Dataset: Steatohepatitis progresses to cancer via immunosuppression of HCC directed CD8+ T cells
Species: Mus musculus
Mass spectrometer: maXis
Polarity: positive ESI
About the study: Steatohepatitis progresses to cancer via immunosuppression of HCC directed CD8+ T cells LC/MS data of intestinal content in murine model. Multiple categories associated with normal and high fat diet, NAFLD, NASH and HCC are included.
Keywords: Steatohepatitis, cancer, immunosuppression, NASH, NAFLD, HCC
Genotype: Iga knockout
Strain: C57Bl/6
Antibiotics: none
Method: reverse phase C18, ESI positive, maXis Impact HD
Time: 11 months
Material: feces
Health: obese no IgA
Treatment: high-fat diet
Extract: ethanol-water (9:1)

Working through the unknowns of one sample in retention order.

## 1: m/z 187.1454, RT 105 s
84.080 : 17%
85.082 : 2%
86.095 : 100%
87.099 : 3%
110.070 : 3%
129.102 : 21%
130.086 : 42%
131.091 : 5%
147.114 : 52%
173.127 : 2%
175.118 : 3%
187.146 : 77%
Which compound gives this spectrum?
C9H19N2O2+; most likely C9H18N2O2 as [M+H]+. No structure assigned. A better scan would help confirm this.
Peak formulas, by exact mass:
  84.080 C5H10N+
  86.095 C5H12N+
  129.102 C6H13N2O+ loss of C3H6O
  130.086 C6H12NO2+ loss of C3H7N
  187.146 C9H19N2O2+ precursor

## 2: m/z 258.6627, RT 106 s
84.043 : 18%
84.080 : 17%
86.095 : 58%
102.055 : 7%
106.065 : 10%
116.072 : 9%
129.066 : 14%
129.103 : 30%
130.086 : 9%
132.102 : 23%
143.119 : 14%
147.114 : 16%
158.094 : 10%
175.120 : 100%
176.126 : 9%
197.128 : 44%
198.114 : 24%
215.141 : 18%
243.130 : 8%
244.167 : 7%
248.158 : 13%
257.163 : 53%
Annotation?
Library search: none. No confident formula.

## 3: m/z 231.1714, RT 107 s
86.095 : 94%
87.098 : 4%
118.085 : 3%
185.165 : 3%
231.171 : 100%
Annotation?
Ion formula C11H23N2O3+; adduct and structure open. A better scan would help confirm this.

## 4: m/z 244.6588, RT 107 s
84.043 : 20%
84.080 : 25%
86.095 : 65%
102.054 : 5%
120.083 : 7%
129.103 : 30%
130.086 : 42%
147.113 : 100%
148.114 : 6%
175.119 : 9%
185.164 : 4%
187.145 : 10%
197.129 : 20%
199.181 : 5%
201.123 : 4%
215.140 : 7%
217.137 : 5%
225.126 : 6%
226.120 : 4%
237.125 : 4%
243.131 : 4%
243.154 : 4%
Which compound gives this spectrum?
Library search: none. No confident formula.

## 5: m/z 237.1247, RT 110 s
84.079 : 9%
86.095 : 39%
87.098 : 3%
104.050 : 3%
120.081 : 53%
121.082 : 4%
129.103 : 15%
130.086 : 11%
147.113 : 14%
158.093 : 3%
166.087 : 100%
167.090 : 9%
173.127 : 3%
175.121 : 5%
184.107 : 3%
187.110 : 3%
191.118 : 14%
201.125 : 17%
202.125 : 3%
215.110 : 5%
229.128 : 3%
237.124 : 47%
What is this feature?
Ion formula C12H17N2O3+; adduct and structure open. A better scan would help confirm this.

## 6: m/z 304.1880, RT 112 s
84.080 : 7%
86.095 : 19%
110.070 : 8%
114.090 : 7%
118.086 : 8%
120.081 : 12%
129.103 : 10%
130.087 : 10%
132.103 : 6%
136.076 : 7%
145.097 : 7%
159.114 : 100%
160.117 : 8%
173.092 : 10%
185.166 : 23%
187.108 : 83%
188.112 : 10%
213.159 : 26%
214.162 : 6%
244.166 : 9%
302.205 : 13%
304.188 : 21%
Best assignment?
C13H26N3O5+; most likely C13H25N3O5 as [M+H]+. No structure assigned.
Peak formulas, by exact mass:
  84.080 C5H10N+
  118.086 C5H12NO2+
  120.081 C8H10N+
  129.103 C6H13N2O+
  130.087 C6H12NO2+
  132.103 C6H14NO2+
  136.076 C8H10NO+
  145.097 C6H13N2O2+
  159.114 C7H15N2O2+
  173.092 C7H13N2O3+
  187.108 C8H15N2O3+
  213.159 C11H21N2O2+ loss of C2H5NO3
  244.166 C11H22N3O3+ loss of C2H4O2
  304.188 C13H26N3O5+ precursor

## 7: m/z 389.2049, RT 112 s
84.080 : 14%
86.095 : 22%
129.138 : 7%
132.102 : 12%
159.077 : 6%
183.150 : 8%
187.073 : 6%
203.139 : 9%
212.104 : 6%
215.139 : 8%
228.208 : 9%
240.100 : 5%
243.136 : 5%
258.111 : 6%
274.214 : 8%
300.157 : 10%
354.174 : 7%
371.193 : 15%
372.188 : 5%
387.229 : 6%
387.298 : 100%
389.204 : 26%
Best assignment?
C16H29N4O7+; most likely C16H28N4O7 as [M+H]+. No structure assigned.

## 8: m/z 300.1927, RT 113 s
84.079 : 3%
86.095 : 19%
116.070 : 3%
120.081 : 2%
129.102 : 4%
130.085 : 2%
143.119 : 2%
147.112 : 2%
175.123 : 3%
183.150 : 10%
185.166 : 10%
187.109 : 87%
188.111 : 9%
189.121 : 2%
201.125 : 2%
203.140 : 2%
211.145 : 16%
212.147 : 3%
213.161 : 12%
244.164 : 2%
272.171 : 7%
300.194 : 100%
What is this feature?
Ion formula C14H26N3O4+; adduct and structure open. A better scan would help confirm this.

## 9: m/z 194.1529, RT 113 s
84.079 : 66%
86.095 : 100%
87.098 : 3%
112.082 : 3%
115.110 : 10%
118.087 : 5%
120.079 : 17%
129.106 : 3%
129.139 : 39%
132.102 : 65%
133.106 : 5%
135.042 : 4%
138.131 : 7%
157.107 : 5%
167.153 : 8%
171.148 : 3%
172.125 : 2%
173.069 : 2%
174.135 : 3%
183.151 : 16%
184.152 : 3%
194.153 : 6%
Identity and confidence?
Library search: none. No confident formula.

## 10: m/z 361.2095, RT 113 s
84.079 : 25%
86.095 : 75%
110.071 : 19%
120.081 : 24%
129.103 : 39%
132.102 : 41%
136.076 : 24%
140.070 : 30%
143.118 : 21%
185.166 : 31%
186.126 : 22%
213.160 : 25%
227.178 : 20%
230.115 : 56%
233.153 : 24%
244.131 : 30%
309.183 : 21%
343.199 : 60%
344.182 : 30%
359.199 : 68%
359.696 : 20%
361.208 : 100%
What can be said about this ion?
Ion formula probably C15H29N4O6+. The call may need more than this one scan.
Peak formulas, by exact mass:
  86.095 C5H12N+
  110.071 C5H8N3+
  120.081 C8H10N+
  129.103 C6H13N2O+
  132.102 C6H14NO2+
  136.076 C8H10NO+
  140.070 C7H10NO2+
  143.118 C7H15N2O+
  185.166 C10H21N2O+
  213.160 C11H21N2O2+
  233.153 C13H19N3O+•
  343.199 C15H27N4O5+ loss of H2O
  344.182 C15H26N3O6+ loss of NH3
  361.208 C15H29N4O6+ precursor
Candidates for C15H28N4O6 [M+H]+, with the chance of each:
  0.18 Leu-Gln-Thr, CC(C)CC(N)C(=O)NC(CCC(N)=O)C(=O)NC(C(=O)O)C(C)O
  0.03 Leu-Thr-Gln, CC(C)CC(N)C(=O)NC(C(=O)NC(CCC(N)=O)C(=O)O)C(C)O
  0.03 Ile-Gln-Thr, CCC(C)C(N)C(=O)NC(CCC(N)=O)C(=O)NC(C(=O)O)C(C)O
  0.76 something else

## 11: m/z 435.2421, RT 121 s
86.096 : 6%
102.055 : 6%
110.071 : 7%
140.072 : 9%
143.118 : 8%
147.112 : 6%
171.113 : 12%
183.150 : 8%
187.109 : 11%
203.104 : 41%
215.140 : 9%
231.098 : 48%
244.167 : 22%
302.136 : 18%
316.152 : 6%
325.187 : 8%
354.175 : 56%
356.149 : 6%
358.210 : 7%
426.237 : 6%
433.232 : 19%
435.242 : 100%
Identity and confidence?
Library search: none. No confident formula. Fragments with one fitting formula: 147.112 C6H15N2O2+, 140.072 C7H10NO2+, 102.055 C4H8NO2+, 86.096 C5H12N+.

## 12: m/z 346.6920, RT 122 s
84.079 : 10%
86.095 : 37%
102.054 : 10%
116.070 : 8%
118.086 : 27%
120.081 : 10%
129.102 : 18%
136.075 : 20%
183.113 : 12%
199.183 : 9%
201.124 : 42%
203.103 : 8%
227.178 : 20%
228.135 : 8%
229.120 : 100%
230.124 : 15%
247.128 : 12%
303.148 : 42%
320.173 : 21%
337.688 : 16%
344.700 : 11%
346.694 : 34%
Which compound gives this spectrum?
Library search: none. No confident formula. Fragments with one fitting formula: 120.081 C8H10N+, 118.086 C5H12NO2+, 116.070 C5H10NO2+, 86.095 C5H12N+. Possible markers: 86.095 (leucine or isoleucine immonium).

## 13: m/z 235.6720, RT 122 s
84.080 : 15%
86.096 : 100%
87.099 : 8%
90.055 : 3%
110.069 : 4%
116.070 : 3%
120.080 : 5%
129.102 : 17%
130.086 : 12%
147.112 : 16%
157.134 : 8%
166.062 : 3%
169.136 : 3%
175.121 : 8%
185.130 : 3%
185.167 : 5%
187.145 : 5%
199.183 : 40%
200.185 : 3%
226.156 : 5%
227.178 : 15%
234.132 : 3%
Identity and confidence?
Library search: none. No confident formula.

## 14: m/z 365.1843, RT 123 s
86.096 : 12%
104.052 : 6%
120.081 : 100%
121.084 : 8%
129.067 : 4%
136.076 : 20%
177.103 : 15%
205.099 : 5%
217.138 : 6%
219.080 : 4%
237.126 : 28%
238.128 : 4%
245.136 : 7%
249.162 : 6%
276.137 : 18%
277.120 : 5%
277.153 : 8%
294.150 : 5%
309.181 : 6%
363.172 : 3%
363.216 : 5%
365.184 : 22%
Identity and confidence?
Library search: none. No confident formula. Fragments with one fitting formula: 120.081 C8H10N+, 86.096 C5H12N+. Possible markers: 120.081 (phenylalanine immonium).

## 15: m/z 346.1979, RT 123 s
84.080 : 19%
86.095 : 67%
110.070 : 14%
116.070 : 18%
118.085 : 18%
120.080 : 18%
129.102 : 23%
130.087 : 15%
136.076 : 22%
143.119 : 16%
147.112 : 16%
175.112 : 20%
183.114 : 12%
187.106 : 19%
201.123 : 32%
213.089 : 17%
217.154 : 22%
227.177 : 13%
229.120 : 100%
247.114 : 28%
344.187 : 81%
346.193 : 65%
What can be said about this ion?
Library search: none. No confident formula. Neutral losses: C5H7NO3 to 217.154, C8H13NO5 to 143.119. Fragments with one fitting formula: 147.112 C6H15N2O2+, 143.119 C7H15N2O+, 130.087 C6H12NO2+, 118.085 C5H12NO2+, 116.070 C5H10NO2+, 84.080 C5H10N+. Possible markers: 84.080 (lysine or pipecolate immonium).

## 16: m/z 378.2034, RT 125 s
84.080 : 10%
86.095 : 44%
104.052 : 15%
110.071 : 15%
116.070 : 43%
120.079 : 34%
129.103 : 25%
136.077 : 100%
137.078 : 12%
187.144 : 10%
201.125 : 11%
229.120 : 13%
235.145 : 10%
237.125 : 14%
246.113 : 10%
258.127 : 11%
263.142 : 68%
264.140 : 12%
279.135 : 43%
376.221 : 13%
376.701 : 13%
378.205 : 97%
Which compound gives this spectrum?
C19H28N3O5+; most likely C19H27N3O5 as [M+H]+. No structure assigned. A better scan would help confirm this.
Peak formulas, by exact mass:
  84.080 C5H10N+
  110.071 C5H8N3+
  116.070 C5H10NO2+
  129.103 C6H13N2O+
  136.077 C8H10NO+
  187.144 C9H19N2O2+
  201.125 C12H15N3+•
  229.120 C13H15N3O+•
  235.145 C13H19N2O2+
  246.113 C14H16NO3+
  263.142 C17H17N3+•
  264.140 C18H18NO+
  279.135 C14H19N2O4+ loss of C5H9NO
  378.205 C19H28N3O5+ precursor
Candidates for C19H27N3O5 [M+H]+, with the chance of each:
  0.24 Val-Tyr-Pro, CC(C)C(N)C(=O)NC(Cc1ccc(O)cc1)C(=O)N1CCCC1C(=O)O
  0.16 Tyr-Val-Pro, CC(C)C(NC(=O)C(N)Cc1ccc(O)cc1)C(=O)N1CCCC1C(=O)O
  0.60 something else

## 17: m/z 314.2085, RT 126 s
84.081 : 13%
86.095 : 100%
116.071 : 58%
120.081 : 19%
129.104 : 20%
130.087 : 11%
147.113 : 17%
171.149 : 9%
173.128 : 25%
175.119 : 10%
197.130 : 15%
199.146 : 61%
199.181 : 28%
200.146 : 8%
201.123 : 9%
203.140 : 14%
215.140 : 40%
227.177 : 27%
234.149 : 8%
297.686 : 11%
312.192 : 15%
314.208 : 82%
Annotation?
C15H28N3O4+; most likely C15H27N3O4 as [M+H]+. No structure assigned.
Peak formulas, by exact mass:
  84.081 C5H10N+
  116.071 C5H10NO2+
  120.081 C8H10N+
  130.087 C6H12NO2+
  147.113 C6H15N2O2+
  171.149 C9H19N2O+
  173.128 C8H17N2O2+
  197.130 C10H17N2O2+
  199.181 C11H23N2O+
  201.123 C9H17N2O3+
  203.140 C9H19N2O3+
  215.140 C10H19N2O3+ loss of C5H9NO
  234.149 C14H20NO2+ loss of CH8N2O2
  314.208 C15H28N3O4+ precursor

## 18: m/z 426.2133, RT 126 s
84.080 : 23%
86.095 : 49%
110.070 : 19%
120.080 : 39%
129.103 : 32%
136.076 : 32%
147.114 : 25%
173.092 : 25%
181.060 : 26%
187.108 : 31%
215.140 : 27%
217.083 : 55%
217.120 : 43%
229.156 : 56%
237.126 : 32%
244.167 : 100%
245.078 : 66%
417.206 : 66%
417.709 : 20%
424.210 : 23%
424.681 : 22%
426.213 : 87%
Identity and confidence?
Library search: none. No confident formula. Fragments with one fitting formula: 136.076 C8H10NO+, 129.103 C6H13N2O+. Possible markers: 136.076 (tyrosine immonium).

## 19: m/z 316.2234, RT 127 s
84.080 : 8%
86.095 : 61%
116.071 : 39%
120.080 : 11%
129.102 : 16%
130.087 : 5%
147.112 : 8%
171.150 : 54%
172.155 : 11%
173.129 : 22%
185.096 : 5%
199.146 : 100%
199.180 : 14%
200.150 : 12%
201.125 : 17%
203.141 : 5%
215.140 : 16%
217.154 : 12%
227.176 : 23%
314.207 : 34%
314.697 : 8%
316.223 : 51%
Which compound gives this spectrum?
C15H30N3O4+; most likely C15H29N3O4 as [M+H]+. No structure assigned.
Peak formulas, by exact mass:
  84.080 C5H10N+
  86.095 C5H12N+
  116.071 C5H10NO2+
  120.080 C8H10N+
  129.102 C6H13N2O+
  130.087 C6H12NO2+
  147.112 C6H15N2O2+
  171.150 C9H19N2O+
  173.129 C8H17N2O2+
  199.180 C11H23N2O+
  201.125 C12H15N3+•
  215.140 C10H19N2O3+
  217.154 C10H21N2O3+ loss of C5H9NO
  227.176 C12H23N2O2+ loss of C3H7NO2
  316.223 C15H30N3O4+ precursor

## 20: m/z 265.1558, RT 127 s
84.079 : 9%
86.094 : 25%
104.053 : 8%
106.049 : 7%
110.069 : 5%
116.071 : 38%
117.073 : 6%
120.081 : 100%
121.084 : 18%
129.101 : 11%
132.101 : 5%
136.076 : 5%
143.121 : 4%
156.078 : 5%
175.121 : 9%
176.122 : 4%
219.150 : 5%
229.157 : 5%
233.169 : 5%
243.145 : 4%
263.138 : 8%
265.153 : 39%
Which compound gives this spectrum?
C14H21N2O3+; most likely C14H20N2O3 as [M+H]+. No structure assigned. A better scan would help confirm this.
Peak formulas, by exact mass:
  106.049 C3H8NO3+
  116.071 C5H10NO2+
  120.081 C8H10N+
  136.076 C8H10NO+
  219.150 C13H19N2O+ loss of CH2O2
  265.153 C14H21N2O3+ precursor
Candidates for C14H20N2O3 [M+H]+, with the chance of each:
  0.12 Phenylalanylvaline, CC(C)C(NC(=O)C(N)Cc1ccccc1)C(=O)O
  0.88 something else

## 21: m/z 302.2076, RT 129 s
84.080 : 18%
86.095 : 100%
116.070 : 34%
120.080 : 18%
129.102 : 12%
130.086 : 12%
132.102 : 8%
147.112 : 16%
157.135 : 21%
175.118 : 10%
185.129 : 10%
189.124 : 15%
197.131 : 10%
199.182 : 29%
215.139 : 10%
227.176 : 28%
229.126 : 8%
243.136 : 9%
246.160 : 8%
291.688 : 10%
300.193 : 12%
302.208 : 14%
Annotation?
Ion formula probably C14H28N3O4+.

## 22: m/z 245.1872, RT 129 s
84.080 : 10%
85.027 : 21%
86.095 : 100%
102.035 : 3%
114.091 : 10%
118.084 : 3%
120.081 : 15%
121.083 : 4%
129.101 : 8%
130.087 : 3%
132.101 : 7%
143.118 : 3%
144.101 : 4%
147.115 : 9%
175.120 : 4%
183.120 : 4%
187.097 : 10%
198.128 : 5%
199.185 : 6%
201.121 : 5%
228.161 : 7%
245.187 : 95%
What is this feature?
Ion formula C12H25N2O3+; adduct and structure open. A better scan would help confirm this.
